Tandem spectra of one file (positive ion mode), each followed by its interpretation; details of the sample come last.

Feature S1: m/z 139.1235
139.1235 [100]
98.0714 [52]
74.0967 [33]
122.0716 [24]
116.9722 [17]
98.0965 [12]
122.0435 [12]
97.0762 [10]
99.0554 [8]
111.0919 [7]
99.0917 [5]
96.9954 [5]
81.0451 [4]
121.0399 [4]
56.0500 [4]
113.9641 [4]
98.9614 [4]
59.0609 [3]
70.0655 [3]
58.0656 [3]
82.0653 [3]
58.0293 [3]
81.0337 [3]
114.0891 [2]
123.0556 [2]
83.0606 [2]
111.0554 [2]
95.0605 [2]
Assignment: Ion formula probably C8H15N2+. The call may need more than this one scan. Retention 437 s.

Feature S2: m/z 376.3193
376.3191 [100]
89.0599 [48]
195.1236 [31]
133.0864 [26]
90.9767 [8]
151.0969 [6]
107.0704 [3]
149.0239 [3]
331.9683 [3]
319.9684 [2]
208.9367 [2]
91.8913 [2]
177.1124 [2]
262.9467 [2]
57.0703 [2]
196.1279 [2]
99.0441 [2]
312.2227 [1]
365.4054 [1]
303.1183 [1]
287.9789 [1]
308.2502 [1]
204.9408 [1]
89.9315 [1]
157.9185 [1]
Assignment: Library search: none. Formula: undetermined. By mass alone: 151.0969 C6H15O4+, 133.0864 C6H13O3+, 107.0704 C4H11O3+, 89.0599 C4H9O2+. Possible markers: 133.0864 (polyethylene glycol unit), 89.0599 (polyethylene glycol unit). Retention 439 s.

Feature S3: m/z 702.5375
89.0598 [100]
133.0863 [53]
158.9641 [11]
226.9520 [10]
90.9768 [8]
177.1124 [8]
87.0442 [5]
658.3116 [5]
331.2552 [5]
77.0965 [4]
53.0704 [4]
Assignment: [M+NH4]+ of C35H72O12; a weak lead is CCCCCCCCCCCCCOCCOCCOCCOCCOCCOCCOCCOCCOCCOCCOCCO or something close to it. Class: Organooxygen compounds. Estimated probability 0.59. Retention 428 s.
Structure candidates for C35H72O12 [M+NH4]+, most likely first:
  59% CCCCCCCCCCCCCOCCOCCOCCOCCOCCOCCOCCOCCOCCOCCOCCO
  41% other
Fragment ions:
  m/z 177.1124 C8H17O4+
  m/z 133.0863 C6H13O3+
  m/z 89.0598 C4H9O2+
  m/z 87.0442 C4H7O2+

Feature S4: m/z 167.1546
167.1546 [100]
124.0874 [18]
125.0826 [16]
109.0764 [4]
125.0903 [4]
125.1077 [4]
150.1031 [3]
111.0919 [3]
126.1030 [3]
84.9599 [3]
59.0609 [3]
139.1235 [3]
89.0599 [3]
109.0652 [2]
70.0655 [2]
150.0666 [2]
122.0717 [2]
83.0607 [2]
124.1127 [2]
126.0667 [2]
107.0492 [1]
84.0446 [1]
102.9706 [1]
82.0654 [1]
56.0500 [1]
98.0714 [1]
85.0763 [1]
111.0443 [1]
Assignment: Ion formula probably C10H19N2+. The call may need more than this one scan. Retention 438 s.

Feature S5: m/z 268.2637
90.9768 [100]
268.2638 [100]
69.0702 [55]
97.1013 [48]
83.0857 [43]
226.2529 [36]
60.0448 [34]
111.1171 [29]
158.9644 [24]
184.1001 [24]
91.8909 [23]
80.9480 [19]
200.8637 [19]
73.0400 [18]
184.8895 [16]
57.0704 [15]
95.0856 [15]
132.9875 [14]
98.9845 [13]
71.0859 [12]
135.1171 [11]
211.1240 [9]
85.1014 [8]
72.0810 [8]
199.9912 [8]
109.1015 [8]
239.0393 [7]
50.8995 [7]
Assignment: Ion formula probably C17H34NO+. Estimated probability 0.80. Retention 427 s.
Structure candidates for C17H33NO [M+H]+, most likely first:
  32% N-[(E)-pentadec-2-enyl]acetamide, CCCCCCCCCCCCC=CCNC(C)=O
  68% other
Fragment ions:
  m/z 268.2638 precursor
  m/z 226.2529 C15H32N+ loss of C2H2O
  m/z 135.1171 C10H15+ loss of C7H19NO
  m/z 111.1171 C8H15+ loss of C9H19NO
  m/z 109.1015 C8H13+ loss of C9H21NO
  m/z 97.1013 C7H13+ loss of C10H21NO
  m/z 95.0856 C7H11+ loss of C10H23NO
  m/z 85.1014 C6H13+ loss of C11H21NO
  m/z 83.0857 C6H11+ loss of C11H23NO
  m/z 72.0810 C4H10N+ loss of C13H24O
  m/z 71.0859 C5H11+ loss of C12H23NO
  m/z 69.0702 C5H9+ loss of C12H25NO
  m/z 60.0448 C2H6NO+
  m/z 57.0704 C4H9+

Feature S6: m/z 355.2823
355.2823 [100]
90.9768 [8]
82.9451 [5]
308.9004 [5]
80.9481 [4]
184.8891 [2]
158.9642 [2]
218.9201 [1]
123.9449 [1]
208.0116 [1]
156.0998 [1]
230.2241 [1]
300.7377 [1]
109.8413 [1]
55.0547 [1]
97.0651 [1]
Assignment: The ion is C19H40NaO4+. Another ion of the same compound would help confirm this. Retention 438 s.

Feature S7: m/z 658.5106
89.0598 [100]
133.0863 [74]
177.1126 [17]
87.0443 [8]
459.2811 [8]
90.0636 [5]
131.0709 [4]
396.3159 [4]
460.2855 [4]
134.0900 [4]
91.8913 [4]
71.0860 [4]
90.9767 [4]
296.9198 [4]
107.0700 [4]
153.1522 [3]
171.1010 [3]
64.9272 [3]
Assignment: Likely formula C33H68O11 ([M+NH4]+, ion C33H72NO11+). Class: Organooxygen compounds. Estimated probability 0.77. Retention 429 s.
Structure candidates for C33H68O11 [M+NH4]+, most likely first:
  23% C13-Alcohol-10-ethoxylate, CCCCCCCCCCCCCOCCOCCOCCOCCOCCOCCOCCOCCOCCOCCO
  20% CCCCCCCCCCCC(C)OCCOCCOCCOCCOCCOCCOCCOCCOCCOCCO
  5% CC(C)CCCCCCCCCCOCCOCCOCCOCCOCCOCCOCCOCCOCCOCCO
  52% other
Fragment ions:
  m/z 459.2811 C20H43O11+ loss of C13H29N
  m/z 177.1126 C8H17O4+
  m/z 133.0863 C6H13O3+
  m/z 131.0709 C6H11O3+
  m/z 89.0598 C4H9O2+
  m/z 87.0443 C4H7O2+

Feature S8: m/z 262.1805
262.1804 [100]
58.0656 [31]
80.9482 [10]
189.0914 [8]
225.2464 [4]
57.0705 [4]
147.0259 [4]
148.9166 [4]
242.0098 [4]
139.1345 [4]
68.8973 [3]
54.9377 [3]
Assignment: Likely formula C16H23NO2 ([M+H]+, ion C16H24NO2+). Estimated probability 0.74. Retention 428 s.
Fragment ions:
  m/z 262.1804 precursor
  m/z 189.0914 C12H13O2+ loss of C4H11N
  m/z 58.0656 C3H8N+
  m/z 57.0705 C4H9+

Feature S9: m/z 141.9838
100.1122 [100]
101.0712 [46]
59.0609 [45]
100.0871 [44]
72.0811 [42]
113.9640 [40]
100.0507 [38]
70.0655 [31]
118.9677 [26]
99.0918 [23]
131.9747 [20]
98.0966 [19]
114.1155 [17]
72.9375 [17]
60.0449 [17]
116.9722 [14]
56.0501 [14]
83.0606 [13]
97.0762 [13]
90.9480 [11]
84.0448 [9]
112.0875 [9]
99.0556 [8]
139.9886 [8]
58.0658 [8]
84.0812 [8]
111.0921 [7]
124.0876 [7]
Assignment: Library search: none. Formula: undetermined. Retention 442 s.

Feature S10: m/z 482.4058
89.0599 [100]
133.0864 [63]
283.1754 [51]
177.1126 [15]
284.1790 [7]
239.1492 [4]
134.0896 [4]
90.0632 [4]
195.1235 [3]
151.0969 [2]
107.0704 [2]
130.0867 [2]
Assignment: Likely formula C25H52O7 ([M+NH4]+, ion C25H56NO7+). Class: Organooxygen compounds. Estimated probability 0.88. Retention 434 s.
Structure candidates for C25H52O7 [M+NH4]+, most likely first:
  27% CCCCCCCCCCCCCOCCOCCOCCOCCOCCOCCO
  8% CCCCCCCCCCCC(C)OCCOCCOCCOCCOCCOCCO (in silico)
  65% other
Fragment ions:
  m/z 283.1754 C12H27O7+ loss of C13H29N
  m/z 239.1492 C10H23O6+

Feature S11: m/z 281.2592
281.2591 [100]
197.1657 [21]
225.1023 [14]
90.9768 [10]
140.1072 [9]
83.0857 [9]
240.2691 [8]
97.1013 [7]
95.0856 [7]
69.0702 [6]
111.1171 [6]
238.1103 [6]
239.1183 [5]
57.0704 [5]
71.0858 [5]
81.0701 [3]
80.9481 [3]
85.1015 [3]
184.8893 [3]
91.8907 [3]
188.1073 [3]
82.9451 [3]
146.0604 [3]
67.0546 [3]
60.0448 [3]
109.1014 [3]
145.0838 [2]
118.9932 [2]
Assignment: Ion formula probably C17H33N2O+. Another ion of the same compound would help confirm this. Estimated probability 0.89. Retention 430 s.
Fragment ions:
  m/z 281.2591 precursor
  m/z 197.1657 C11H21N2O+ loss of C6H12
  m/z 140.1072 C8H14NO+ loss of C9H19N
  m/z 111.1171 C8H15+ loss of C9H18N2O
  m/z 109.1014 C8H13+ loss of C9H20N2O
  m/z 97.1013 C7H13+ loss of C10H20N2O
  m/z 95.0856 C7H11+ loss of C10H22N2O
  m/z 85.1015 C6H13+ loss of C11H20N2O
  m/z 83.0857 C6H11+ loss of C11H22N2O
  m/z 81.0701 C6H9+
  m/z 71.0858 C5H11+
  m/z 69.0702 C5H9+
  m/z 67.0546 C5H7+
  m/z 60.0448 C2H6NO+
  m/z 57.0704 C4H9+

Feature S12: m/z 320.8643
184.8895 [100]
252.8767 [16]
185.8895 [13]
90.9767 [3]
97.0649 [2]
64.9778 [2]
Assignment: Likely inorganic or metal-containing ion. Estimated probability 0.80. Retention 440 s.

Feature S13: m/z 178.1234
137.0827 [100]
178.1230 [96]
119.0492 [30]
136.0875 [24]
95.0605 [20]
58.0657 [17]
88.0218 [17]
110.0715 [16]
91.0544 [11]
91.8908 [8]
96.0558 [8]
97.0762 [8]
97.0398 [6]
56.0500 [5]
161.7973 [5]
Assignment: Ion formula probably C11H16NO+. Retention 438 s.

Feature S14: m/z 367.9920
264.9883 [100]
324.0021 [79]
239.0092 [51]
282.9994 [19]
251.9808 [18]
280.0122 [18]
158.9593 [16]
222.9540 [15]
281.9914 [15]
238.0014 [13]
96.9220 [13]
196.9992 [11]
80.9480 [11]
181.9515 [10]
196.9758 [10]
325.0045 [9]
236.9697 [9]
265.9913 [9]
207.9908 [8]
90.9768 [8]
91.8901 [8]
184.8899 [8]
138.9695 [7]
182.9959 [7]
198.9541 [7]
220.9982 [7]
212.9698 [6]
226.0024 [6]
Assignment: Likely metal adduct ion. This scan alone may not settle the call. Estimated probability 0.77. Retention 433 s.

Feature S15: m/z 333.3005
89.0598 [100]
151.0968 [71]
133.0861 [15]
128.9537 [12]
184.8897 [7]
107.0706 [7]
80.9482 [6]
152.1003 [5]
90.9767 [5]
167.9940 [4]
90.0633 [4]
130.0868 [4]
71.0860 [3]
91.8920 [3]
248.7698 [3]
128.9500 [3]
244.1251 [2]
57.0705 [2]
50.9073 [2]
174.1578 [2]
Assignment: [M+H]+ of C19H40O4; a weak lead is 2-[2-(2-tridecoxyethoxy)ethoxy]ethanol, CCCCCCCCCCCCCOCCOCCOCCO or something close to it. Estimated probability 0.70. Retention 438 s.
Structure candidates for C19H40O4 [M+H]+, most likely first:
  70% 2-[2-(2-tridecoxyethoxy)ethoxy]ethanol, CCCCCCCCCCCCCOCCOCCOCCO
  30% other
Fragment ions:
  m/z 151.0968 C6H15O4+ loss of C13H26
  m/z 107.0706 C4H11O3+

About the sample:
Species: Rattus norvegicus
Acquired on: Q Exactive
Run details: time: baseline; sex: female
Data set: Nicotine Feeding Response Metabolomics
Tags: nicotine, untargetted metabolomics
